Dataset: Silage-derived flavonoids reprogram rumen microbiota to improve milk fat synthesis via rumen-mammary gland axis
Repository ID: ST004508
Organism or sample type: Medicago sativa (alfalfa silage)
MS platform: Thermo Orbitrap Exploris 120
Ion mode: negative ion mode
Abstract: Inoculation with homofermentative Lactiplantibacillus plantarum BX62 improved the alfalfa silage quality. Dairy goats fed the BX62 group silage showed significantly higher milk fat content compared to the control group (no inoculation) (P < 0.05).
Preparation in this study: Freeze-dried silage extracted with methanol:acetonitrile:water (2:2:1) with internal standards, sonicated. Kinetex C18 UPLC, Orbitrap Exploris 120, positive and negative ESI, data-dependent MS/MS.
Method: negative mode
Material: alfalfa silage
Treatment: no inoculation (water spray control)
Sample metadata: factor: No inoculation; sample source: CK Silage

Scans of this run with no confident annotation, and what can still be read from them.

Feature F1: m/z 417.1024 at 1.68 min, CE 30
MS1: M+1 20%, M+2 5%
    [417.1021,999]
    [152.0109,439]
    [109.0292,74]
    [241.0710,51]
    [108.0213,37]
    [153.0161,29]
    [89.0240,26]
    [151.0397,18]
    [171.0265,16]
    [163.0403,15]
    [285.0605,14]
Tentatively O=C(O)c1cc(OC2OCC(O)C(O)C2OC2OCC(O)(CO)C2O)ccc1O or a related isomer (C17H22O12, [M-H]-). Class: Organooxygen compounds.
Chance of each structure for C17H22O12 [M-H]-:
- 30% O=C(O)c1cc(OC2OCC(O)C(O)C2OC2OCC(O)(CO)C2O)ccc1O
- 70% other

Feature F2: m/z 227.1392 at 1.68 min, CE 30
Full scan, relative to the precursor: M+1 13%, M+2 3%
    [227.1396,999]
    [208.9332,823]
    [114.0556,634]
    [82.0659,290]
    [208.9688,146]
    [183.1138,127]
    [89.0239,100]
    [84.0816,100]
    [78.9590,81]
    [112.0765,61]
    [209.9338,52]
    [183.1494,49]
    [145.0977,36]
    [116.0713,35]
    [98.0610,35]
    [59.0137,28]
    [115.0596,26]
Ion C11H19N2O3-, likely [M-H]- of C11H20N2O3; structure open. This spectrum alone may not be enough to confirm it.

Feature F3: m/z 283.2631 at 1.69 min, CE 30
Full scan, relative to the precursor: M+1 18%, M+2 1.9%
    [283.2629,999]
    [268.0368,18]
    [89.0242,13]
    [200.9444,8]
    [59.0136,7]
Ion formula C18H35O2-; adduct and structure open.

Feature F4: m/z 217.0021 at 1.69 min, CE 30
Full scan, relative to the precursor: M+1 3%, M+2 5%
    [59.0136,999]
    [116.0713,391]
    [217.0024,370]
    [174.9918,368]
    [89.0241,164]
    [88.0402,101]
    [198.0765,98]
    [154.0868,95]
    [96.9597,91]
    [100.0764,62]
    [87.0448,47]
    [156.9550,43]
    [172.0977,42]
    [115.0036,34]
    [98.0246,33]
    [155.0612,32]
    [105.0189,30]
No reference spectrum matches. No formula scored well. Neutral losses: C2H2O to 174.9918. Low-mass fragments fit 89.0241 C3H5O3-, 59.0136 C2H3O2-. Possible markers: 89.0241 (lactate).

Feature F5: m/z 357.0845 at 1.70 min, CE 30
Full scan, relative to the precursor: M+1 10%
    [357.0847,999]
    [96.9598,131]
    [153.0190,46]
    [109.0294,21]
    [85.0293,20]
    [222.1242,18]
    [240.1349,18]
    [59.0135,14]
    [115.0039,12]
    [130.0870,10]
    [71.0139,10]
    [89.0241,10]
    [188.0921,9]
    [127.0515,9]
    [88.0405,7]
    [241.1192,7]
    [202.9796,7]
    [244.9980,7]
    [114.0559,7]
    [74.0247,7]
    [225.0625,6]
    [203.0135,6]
Ion C12H21O10S-, likely [M-H]- of C12H22O10S; structure open.

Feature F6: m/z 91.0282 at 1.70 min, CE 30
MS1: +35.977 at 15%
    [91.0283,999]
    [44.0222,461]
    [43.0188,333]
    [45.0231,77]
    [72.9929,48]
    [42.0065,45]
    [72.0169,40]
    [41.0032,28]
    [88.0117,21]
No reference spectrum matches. No formula scored well. Low-mass fragments fit 43.0188 C2H3O-.

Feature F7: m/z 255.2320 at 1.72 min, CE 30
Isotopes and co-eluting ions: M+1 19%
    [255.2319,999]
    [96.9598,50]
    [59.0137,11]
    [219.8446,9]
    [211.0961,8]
Best ion formula, uncertain: C16H31O2-.

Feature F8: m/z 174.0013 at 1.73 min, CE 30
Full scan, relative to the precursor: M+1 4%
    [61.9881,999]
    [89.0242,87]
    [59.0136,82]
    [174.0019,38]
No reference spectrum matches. No formula scored well.

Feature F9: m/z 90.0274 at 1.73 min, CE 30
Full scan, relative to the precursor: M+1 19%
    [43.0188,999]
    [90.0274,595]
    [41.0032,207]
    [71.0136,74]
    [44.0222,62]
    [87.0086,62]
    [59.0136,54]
Ion formula C3H5O3-; adduct and structure open. The selected precursor is its M+1 isotope peak.

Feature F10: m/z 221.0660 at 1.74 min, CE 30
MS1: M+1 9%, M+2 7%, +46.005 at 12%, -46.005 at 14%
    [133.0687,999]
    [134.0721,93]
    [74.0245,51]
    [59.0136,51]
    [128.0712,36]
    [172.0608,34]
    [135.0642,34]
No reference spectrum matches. Formula candidates: C9H17O2S2-, score 0.26. Low-mass fragments fit 74.0245 C2H4NO2-, 59.0136 C2H3O2-.

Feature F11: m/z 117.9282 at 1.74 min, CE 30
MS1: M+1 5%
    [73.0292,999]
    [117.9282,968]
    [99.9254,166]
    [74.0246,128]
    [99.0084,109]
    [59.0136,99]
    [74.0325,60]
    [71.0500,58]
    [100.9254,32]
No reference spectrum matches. No formula scored well.

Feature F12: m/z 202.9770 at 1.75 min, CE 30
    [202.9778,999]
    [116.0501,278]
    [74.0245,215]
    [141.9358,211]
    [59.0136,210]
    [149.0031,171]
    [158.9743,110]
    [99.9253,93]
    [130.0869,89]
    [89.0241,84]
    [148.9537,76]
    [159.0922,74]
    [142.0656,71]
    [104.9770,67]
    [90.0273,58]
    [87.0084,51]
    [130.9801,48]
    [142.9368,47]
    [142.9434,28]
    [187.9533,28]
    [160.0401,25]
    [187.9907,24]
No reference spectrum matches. No formula scored well. Low-mass fragments fit 87.0084 C3H3O3-. The spectrum may be mixed.

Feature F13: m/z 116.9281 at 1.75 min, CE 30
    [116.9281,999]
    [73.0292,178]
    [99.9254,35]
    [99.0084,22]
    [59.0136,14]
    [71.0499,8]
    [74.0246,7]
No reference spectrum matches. No formula scored well.

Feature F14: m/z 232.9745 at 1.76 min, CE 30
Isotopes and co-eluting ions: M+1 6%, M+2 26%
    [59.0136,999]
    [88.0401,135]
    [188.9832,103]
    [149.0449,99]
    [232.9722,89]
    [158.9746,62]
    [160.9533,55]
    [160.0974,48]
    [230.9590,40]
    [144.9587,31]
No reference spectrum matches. Formula candidates: C7H5O7S-, score 0.21. Low-mass fragments fit 59.0136 C2H3O2-.

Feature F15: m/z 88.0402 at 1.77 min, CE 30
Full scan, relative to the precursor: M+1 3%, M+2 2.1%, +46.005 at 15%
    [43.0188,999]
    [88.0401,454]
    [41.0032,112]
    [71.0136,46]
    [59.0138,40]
Likely Lactamide, CC(O)C(N)=O (C3H7NO2, [M-H]-).
Chance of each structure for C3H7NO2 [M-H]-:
- 76% Lactamide, CC(O)C(N)=O
- 4% Alanine, CC(N)C(=O)O
- 20% other
